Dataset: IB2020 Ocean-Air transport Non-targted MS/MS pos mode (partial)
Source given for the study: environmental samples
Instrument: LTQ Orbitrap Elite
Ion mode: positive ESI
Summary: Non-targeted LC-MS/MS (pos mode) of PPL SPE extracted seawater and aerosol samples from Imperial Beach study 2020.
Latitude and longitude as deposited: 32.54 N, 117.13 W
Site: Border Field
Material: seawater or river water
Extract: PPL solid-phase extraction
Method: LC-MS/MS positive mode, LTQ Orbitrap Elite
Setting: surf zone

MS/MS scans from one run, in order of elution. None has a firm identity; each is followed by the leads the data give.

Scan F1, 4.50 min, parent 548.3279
117.0540; 999 <C5H9O3+> / 133.0854; 314 <C6H13O3+ (*CCOCCOCCO)> / 89.0592; 310 <C4H9O2+ (*CCOCCO)> / 161.0798; 117 <C7H13O4+>
87.0434; 83 <C4H7O2+> / 177.1110; 75 <C8H17O4+ (*CCOCCOCCOCCO)> / 103.0384; 38 / 435.3293; 36
59.0491; 33 / 155.1061; 32 / 322.2464; 31 / 119.0855; 27
114.0915; 26 / 182.1524; 25
Result: [M+NH4]+ of C23H46O13, probably COC(=O)COCCOCCOCCOCCOCCOCCOCCOCCOCCOCCO. Class: Carboxylic acids and derivatives.
Chance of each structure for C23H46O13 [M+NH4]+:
COC(=O)COCCOCCOCCOCCOCCOCCOCCOCCOCCOCCO: 0.72
O=C(O)CCOCCOCCOCCOCCOCCOCCOCCOCCOCCOCCO: 0.04
other: 0.24

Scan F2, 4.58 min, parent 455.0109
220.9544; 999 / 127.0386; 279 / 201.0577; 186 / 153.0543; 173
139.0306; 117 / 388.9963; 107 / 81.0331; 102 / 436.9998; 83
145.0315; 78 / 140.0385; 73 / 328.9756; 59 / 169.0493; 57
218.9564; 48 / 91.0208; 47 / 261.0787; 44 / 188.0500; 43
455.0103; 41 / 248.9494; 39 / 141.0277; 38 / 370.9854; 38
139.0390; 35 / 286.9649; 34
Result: Low-mass fragments fit 169.0493 C8H9O4+, 153.0543 C8H9O3+, 127.0386 C6H7O3+, 81.0331 C5H5O+. No confident formula. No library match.

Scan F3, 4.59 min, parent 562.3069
117.0542; 999 <C5H9O3+> / 103.0385; 528 <C4H7O3+> / 133.0854; 184 <C6H13O3+> / 89.0591; 129 <C4H9O2+>
87.0434; 82 <C4H7O2+> / 147.0647; 81 <C6H11O4+> / 161.0799; 79 <C7H13O4+> / 544.3199; 73
131.0692; 72 <C6H11O3+> / 544.1808; 69 / 59.0491; 60 <C3H7O+> / 114.0905; 57
184.0710; 56 / 154.0847; 51 <C8H12NO2+> / 177.1106; 43 <C8H17O4+> / 443.5281; 43
103.0748; 42 <C5H11O2+> / 78.0783; 40 / 136.8770; 40 / 376.1597; 37
161.9803; 37 / 115.9559; 35
Result: Tentatively COC(=O)COCCOCCOCCOCCOCCOCCOCCOCCOCCOCC(=O)O (C23H44O14, [M+NH4]+). Class: Carboxylic acids and derivatives.
Chance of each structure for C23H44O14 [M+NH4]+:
COC(=O)COCCOCCOCCOCCOCCOCCOCCOCCOCCOCC(=O)O: 0.61
other: 0.39

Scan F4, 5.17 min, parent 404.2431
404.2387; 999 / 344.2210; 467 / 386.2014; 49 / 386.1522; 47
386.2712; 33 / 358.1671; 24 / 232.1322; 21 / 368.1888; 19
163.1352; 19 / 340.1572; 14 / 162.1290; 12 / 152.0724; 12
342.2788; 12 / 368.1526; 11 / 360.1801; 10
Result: Neutral losses: C2H4O2 to 344.2210. Formula candidates: C23H34NO5+ 0.68. Top candidate: [M+H]+ of C23H33NO5. Assuming C23H34NO5+: fragments: 344.2210 C21H30NO3+, 232.1322 C14H18NO2+. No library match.

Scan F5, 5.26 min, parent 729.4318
276.1948; 999 <C17H26NO2+> / 729.4324; 845 <C40H61N2O10+ precursor> / 135.0798; 685 <C9H11O+> / 258.1845; 539 <C17H24NO+>
711.4189; 535 <C40H59N2O9+ loss of H2O> / 163.1350; 303 <C11H17N+•> / 693.4080; 246 <C40H57N2O8+ loss of 2 H2O> / 124.1115; 188 <C8H14N+>
497.3328; 173 <C27H47NO7+•> / 150.1270; 95 <C10H16N+> / 551.3391; 82 / 540.3271; 80
522.3146; 76 / 172.0964; 75 <C8H14NO3+> / 107.0850; 60 <C8H11+> / 110.0959; 56 <C7H12N+>
162.1267; 49 <C11H16N+> / 504.3087; 48 <C32H42NO4+> / 230.1882; 46 / 204.8625; 36
310.0023; 36 / 120.1133; 33
Result: Best ion formula, uncertain: C40H61N2O10+. This scan alone may not settle the call.

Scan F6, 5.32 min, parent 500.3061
201.1114; 999 <C10H17O4+> / 245.1374; 229 <C12H21O5+> / 289.1633; 192 / 333.1891; 59
89.0592; 51 <C4H9O2+> / 133.0861; 49 <C6H13O3+> / 175.0962; 29
Result: Likely formula C22H42O11 ([M+NH4]+, ion C22H46NO11+).

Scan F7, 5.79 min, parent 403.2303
403.2295; 999 <C18H36NaO8+ precursor> / 331.2087; 274 <C15H32NaO6+ loss of C3H4O2> / 332.2120; 38
Result: Best ion formula, uncertain: C18H36NaO8+.

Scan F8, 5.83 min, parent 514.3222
215.1271; 999 <C11H19O4+> / 259.1531; 176 <C13H23O5+> / 303.1792; 146 / 133.0855; 63 <C6H13O3+>
347.2050; 52 / 89.0592; 52 <C4H9O2+> / 288.1427; 21
Result: Likely formula C23H44O11 ([M+NH4]+, ion C23H48NO11+).
Chance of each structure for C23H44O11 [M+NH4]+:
O=C(O)CCCCCCCC(=O)OCCOCCOCCOCCOCCOCCOCCO (in silico): 0.15
O=C(CCCCCCCC(=O)OCCOCCOCCOCCO)OCCOCCOCCO (in silico): 0.07
other: 0.78

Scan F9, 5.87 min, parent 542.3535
215.1274; 999 <C11H19O4+> / 259.1522; 224 <C13H23O5+> / 303.1799; 154 / 133.0856; 130 <C6H13O3+>
266.0977; 108 / 89.0595; 91 <C4H9O2+> / 352.1363; 87 / 178.9429; 82
185.0243; 66 / 148.0522; 63 / 173.1313; 63 <C13H17+> / 217.0071; 60
360.2151; 59 / 171.9296; 57 / 413.8664; 55 / 201.1115; 54 <C10H17O4+>
264.2065; 52 / 80.0449; 52 / 524.2181; 51 / 147.0805; 50 <C10H11O+>
Result: Likely formula C25H48O11 ([M+NH4]+, ion C25H52NO11+).

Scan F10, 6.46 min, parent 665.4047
155.1061; 999 <C9H15O2+> / 221.1533; 663 <C14H21O2+> / 385.2156; 449 <C27H29O2+> / 239.1627; 426 <C14H23O3+>
121.1006; 361 <C9H13+> / 137.0954; 346 <C9H13O+> / 167.1064; 340 <C10H15O2+> / 163.1115; 250 <C11H15O+>
403.2258; 250 <C27H31O3+> / 135.1163; 215 <C10H15+> / 203.1419; 204 <C14H19O+> / 113.0952; 203 <C7H13O+>
161.0959; 194 <C11H13O+> / 109.1003; 192 <C8H13+> / 149.0960; 190 <C10H13O+> / 119.0847; 182 <C9H11+>
133.1010; 177 <C10H13+> / 107.0852; 157 <C8H11+> / 219.1378; 154 <C14H19O2+> / 186.1121; 153
145.1011; 144 <C11H13+> / 97.0645; 138 <C6H9O+>
Result: Best ion formula, uncertain: C40H57O8+.

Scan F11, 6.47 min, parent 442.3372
117.0905; 999 <C6H13O2+> / 59.0488; 501 <C3H7O+> / 175.1311; 313 / 431.9937; 285
109.9119; 211 / 424.1755; 173 / 371.4159; 160 / 316.7435; 158
79.0733; 156 / 379.4621; 155 / 64.0159; 152 / 118.0639; 145
72.0913; 143
Result: Tentatively PPG (7), CC(O)COC(C)COC(C)COC(C)COC(C)COC(C)COC(C)CO (C21H44O8, [M+NH4]+). Class: Organooxygen compounds.
Chance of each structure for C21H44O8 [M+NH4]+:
PPG (7), CC(O)COC(C)COC(C)COC(C)COC(C)COC(C)COC(C)CO: 0.52
other: 0.48

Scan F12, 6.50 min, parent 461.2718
461.2703; 999 <C21H42NaO9+ precursor> / 389.2495; 285 <C18H38NaO7+ loss of C3H4O2> / 390.2530; 38 / 363.1396; 23
Result: Likely formula C21H42O9 ([M+Na]+, ion C21H42NaO9+). This scan alone may not settle the call.
Chance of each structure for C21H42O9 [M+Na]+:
CCCCCCOCCOCCOCCOCCOCCOCCOCCC(=O)O: 0.42
CC(O)COC(C)COC(C)COC(C)COC(C)COC(C)COCCC(=O)O: 0.06
other: 0.52

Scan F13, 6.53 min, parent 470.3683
117.0904; 999 <C6H13O2+> / 59.0494; 528 <C3H7O+> / 434.1329; 356 / 175.1317; 332 <C9H19O3+>
112.1121; 165 / 233.1744; 134 <C12H25O4+> / 452.2371; 121 / 115.0753; 119 <C6H11O2+>
150.0915; 119 <C9H12NO+> / 384.9655; 72 / 392.1842; 71 / 368.8348; 69
131.0701; 67 <C6H11O3+> / 412.2460; 66 / 195.9820; 62 / 139.0668; 61
147.0881; 61 / 218.9259; 59 / 231.1140; 59 / 76.8760; 56
94.1298; 56 / 80.0263; 56
Result: Likely formula C23H48O8 ([M+NH4]+, ion C23H52NO8+). Class: Organooxygen compounds. This scan alone may not settle the call.
Chance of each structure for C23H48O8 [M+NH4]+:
CCOCC(C)OCC(C)OCC(C)OCC(C)OCC(C)OCC(C)OCC(C)O: 0.17
CCOC(C)COC(C)COC(C)COC(C)COC(C)COC(C)COC(C)CO: 0.16
other: 0.67

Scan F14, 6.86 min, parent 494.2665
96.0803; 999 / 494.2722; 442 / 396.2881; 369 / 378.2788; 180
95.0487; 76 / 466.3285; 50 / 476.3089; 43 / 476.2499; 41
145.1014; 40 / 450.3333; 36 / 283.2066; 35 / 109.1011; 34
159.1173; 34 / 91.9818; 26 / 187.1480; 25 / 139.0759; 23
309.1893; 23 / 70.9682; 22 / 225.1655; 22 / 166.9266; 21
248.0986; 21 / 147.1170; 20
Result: Neutral losses: H3PO4 to 396.2881. Low-mass fragments fit 96.0803 C6H10N+, 95.0487 C6H7O+. No confident formula. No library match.

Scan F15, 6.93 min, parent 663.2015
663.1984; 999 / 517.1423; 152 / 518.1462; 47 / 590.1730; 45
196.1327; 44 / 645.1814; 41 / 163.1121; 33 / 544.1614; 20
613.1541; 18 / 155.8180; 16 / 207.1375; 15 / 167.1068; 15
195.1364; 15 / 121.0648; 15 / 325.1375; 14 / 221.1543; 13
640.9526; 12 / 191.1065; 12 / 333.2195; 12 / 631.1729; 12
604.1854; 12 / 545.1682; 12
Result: Neutral losses: C6H10O4 to 517.1423. No confident formula. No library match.

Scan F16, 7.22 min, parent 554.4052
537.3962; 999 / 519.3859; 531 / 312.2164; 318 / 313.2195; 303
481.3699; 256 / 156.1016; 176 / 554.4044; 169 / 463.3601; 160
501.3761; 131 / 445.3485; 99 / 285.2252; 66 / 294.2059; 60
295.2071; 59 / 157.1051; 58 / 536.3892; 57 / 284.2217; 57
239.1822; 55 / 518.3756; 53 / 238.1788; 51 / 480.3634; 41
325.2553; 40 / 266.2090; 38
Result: Best ion formula, uncertain: C31H56NO7+. This scan alone may not settle the call. Some main peaks are unassigned, so the spectrum may be mixed.

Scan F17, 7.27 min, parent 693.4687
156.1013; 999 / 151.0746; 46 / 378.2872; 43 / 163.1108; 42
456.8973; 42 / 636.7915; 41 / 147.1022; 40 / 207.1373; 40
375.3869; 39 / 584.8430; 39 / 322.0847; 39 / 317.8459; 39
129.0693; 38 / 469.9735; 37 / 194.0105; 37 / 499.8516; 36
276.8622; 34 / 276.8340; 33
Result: Low-mass fragments fit 156.1013 C8H14NO2+. Formula candidates: C38H65N2O9+ 0.16. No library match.

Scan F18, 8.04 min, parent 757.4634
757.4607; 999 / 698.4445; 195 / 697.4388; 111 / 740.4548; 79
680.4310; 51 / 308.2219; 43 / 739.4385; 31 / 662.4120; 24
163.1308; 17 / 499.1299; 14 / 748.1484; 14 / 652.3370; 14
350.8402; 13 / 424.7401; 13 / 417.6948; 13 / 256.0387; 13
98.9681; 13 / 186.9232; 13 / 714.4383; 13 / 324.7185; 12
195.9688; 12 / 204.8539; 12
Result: Best ion formula, uncertain: C42H65N2O10+. This scan alone may not settle the call.

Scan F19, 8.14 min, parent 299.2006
299.2006; 999 <C20H27O2+ precursor> / 281.1901; 117 / 229.1214; 52 <C15H17O2+ loss of C5H10> / 215.1424; 50 <C15H19O+ loss of C5H8O>
239.1786; 44 <C18H23+ loss of C2H4O2> / 187.1112; 44 <C13H15O+> / 145.1005; 39 <C11H13+> / 171.1163; 37 <C13H15+>
263.1788; 36 <C20H23+ loss of 2 H2O> / 253.1946; 34 <C19H25+ loss of CH2O2> / 197.1320; 32 <C15H17+> / 157.1003; 31 <C12H13+>
239.1431; 29 / 185.1322; 28 <C14H17+> / 201.1264; 25 <C14H17O+ loss of C6H10O> / 253.1584; 25 <C18H21O+ loss of C2H6O>
169.1004; 25 <C13H13+> / 281.1543; 24 / 183.1163; 23 <C14H15+> / 119.0852; 23 <C9H11+>
131.0852; 22 <C10H11+> / 211.1109; 22 <C15H15O+ loss of C5H12O>
Result: The ion is C20H27O2+.

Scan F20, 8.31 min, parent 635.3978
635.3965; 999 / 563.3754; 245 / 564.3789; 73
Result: Best ion formula, uncertain: C30H60NaO12+.
Chance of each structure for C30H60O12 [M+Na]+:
CCCCCCCCCOCCOCCOCCOCCOCCOCCOCCOCCOCCOCCC(=O)O (in silico): 0.16
other: 0.84

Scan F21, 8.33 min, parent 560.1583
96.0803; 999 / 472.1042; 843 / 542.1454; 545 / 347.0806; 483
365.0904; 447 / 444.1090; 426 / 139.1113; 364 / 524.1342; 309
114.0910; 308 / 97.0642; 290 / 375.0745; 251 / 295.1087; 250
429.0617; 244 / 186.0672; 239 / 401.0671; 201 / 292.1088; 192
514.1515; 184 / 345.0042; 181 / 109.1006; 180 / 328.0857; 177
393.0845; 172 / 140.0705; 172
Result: Neutral losses: H2O to 542.1454, 2 H2O to 524.1342, CH2O2 to 514.1515. Formula candidates: C21H31NNaO15+ 0.62; C16H35NO18P+ 0.20. Top candidate: [M+Na]+ of C21H31NO15. Assuming C21H31NNaO15+: assigned ions: 542.1454 C21H29NNaO14+, 514.1515 C20H29NNaO13+, 472.1042 C17H23NNaO13+, 444.1090 C16H23NNaO12+, 429.0617 C15H18NaO13+, 401.0671 C14H18NaO12+, 375.0745 C11H19O14+, 365.0904 C10H21O14+, 347.0806 C10H19O13+, 345.0042 C10H10NaO12+, 328.0857 C10H18NO11+, 140.0705 C7H10NO2+, 139.1113 C9H15O+, 114.0910 C6H12NO+, 109.1006 C8H13+, 97.0642 C6H9O+, 96.0803 C6H10N+. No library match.

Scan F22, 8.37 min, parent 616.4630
117.0906; 999 <C6H13O2+> / 59.0488; 717 <C3H7O+> / 175.1325; 265 <C9H19O3+> / 115.0748; 136 <C6H11O2+>
99.0798; 91 <C6H11O+> / 233.1759; 75 / 157.1226; 56 <C9H17O2+> / 57.0337; 53 <C3H5O+>
580.3331; 53 / 97.0646; 45 <C6H9O+> / 117.0549; 44 <C5H9O3+> / 135.1021; 40
213.1663; 39 / 500.3703; 35 / 482.3590; 35 / 101.0961; 34
586.3234; 26 / 245.7866; 26 / 487.2413; 26 / 518.3785; 26
427.4434; 25 / 107.1051; 24
Result: [M+NH4]+ of C30H62O11, probably PPG (10), CC(O)COC(C)COC(C)COC(C)COC(C)COC(C)COC(C)COC(C)COC(C)COC(C)CO. Class: Organooxygen compounds.
Chance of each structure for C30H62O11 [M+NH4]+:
PPG (10), CC(O)COC(C)COC(C)COC(C)COC(C)COC(C)COC(C)COC(C)COC(C)COC(C)CO: 0.79
CC(O)COC(C)COC(C)COC(C)COC(C)COCC(C)OCC(C)OCC(C)OCC(C)OCC(C)O: 0.06
other: 0.15
